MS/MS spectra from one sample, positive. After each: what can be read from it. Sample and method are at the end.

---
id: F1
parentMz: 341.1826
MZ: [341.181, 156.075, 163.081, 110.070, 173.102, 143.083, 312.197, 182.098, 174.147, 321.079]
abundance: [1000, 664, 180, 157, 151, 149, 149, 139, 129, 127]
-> By mass alone: 173.102 C6H13N4O2+. Retention 1.9 min.

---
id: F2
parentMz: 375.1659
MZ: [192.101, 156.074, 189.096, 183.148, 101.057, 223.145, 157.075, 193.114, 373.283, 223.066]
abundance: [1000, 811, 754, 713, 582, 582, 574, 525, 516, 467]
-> No confident match or formula. Retention 2.2 min.

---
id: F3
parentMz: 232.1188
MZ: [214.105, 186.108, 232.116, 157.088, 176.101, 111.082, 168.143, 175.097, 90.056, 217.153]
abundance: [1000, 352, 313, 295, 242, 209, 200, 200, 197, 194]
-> Tentative composition C10H18NO5+. Retention 2.2 min.

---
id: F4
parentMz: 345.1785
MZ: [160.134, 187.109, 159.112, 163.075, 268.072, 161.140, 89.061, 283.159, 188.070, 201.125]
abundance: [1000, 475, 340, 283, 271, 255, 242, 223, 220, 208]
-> By mass alone: 160.134 C8H18NO2+. Retention 3.1 min.

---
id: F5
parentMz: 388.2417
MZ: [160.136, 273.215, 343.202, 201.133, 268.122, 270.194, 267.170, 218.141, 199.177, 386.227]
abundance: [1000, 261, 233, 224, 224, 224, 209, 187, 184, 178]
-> No confident match or formula. Retention 3.5 min.

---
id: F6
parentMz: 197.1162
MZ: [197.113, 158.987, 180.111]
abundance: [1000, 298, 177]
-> Tentative composition C9H18NaO3+. This ion alone may not settle the call. Retention 3.5 min.

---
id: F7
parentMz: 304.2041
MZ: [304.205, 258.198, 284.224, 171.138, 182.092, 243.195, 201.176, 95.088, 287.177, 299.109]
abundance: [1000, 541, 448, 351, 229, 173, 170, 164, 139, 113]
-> Mass differences fit NH3 to 287.177, CH2O2 to 258.198. Retention 4.4 min.

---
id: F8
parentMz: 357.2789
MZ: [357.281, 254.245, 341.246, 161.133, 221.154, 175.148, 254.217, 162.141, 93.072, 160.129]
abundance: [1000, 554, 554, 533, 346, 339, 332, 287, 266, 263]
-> Tentative composition C24H37O2+. Some main peaks are unassigned, so the spectrum may be mixed. Retention 4.8 min.

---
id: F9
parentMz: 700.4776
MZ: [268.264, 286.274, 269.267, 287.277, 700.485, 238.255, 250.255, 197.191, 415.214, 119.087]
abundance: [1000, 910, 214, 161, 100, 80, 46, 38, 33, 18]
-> Tentative formulas, best first: C38H70NO8S+, score 0.12. Retention 5.2 min.

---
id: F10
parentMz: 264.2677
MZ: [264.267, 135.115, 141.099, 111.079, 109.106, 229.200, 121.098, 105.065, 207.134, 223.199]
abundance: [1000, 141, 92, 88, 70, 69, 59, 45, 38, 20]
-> Tentative composition C18H34N+. This ion alone may not settle the call. Retention 5.5 min.

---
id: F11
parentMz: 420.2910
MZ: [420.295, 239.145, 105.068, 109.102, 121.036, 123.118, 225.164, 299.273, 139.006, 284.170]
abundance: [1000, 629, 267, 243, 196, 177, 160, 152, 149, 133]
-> By mass alone: 109.102 C8H13+. Retention 6.9 min.

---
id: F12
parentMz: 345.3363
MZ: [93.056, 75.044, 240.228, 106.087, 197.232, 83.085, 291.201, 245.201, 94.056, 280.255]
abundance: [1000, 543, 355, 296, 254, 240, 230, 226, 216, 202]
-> Tentative composition C21H45O3+. Some main peaks are unassigned, so the spectrum may be mixed. Retention 8.2 min.

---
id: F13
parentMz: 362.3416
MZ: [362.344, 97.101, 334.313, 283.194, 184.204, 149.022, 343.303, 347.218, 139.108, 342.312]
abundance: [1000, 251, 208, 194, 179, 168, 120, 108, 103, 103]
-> C24H44NO+; most likely C24H43NO as [M+H]+. No structure assigned. Retention 8.3 min.

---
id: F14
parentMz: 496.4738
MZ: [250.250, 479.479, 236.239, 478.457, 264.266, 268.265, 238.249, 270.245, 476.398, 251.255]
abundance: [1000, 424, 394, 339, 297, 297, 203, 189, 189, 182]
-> The ion is C31H62NO3+. A better scan would help confirm this. Retention 9.1 min.

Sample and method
Source: Homo sapiens
Instrument: maXis
Preparation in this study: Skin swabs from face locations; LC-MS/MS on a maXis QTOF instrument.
Run details: treatment: Colgate facial cleanser; time: day 14, 4 hours after use; material: facial skin swab
Data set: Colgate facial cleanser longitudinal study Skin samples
Tags: Facial cleanser, skin, temporal
Accession: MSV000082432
